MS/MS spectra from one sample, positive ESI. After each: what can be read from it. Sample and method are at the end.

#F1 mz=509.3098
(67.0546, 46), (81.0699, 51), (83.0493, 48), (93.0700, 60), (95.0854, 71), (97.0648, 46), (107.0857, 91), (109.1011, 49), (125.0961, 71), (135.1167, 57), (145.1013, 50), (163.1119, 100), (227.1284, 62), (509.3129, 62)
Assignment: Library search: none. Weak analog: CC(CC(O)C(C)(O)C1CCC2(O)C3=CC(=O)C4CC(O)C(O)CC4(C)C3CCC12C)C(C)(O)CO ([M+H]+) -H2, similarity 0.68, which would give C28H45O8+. Tentative formulas, best first: C28H45O8+, score 0.84. If C28H45O8+: fragment formulas: 227.1284 C12H19O4+, 163.1119 C11H15O+, 145.1013 C11H13+, 135.1167 C10H15+, 109.1011 C8H13+, 107.0857 C8H11+, 97.0648 C6H9O+, 95.0854 C7H11+, 93.0700 C7H9+, 83.0493 C5H7O+, 81.0699 C6H9+, 67.0546 C5H7+. It comes off at 4.8 min.

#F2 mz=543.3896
(59.0496, 79) [C3H7O+], (71.0495, 37) [C4H7O+], (81.0700, 36) [C6H9+], (83.0493, 34) [C5H7O+], (93.0699, 45) [C7H9+], (97.0648, 69) [C6H9O+], (97.1011, 44) [C7H13+], (107.0856, 64) [C8H11+], (125.0961, 100), (127.1113, 39) [C8H15O+], (139.0755, 55) [C8H11O2+], (149.0962, 33) [C10H13O+], (155.1060, 37) [C9H15O2+], (193.1589, 36) [C13H21O+]
Assignment: Tentative composition C30H55O8+. It comes off at 4.8 min.
Possible structures for C30H54O8 [M+H]+ (probability): 7% CC(C)(O)C1CCC(C)(C2CCC(C)(C(O)CCC(O)C3(C)CCC(C4(C)CCC(C(C)(C)O)O4)O3)O2)O1; 7% CC(C)(O)C1CCC(C)(C(O)CCC(C)(O)C2CCC3OC(C4(C)CCC(C(C)(C)O)O4)CCC3(C)O2)O1 (in silico); 86% other

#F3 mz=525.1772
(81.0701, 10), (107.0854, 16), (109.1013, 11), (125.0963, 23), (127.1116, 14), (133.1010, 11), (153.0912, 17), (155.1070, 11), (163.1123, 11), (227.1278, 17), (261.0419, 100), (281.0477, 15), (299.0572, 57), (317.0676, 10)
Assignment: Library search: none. Tentative formulas, best first: C32H26N2NaO4+, score 0.46. Small ions: 163.1123 C11H15O+, 155.1070 C9H15O2+, 127.1116 C8H15O+, 109.1013 C8H13+, 107.0854 C8H11+, 81.0701 C6H9+. It comes off at 5.1 min.

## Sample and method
MS platform: Q Exactive
Run type: blank
Method: C18 RP-UHPLC Q Exactive positive
Project: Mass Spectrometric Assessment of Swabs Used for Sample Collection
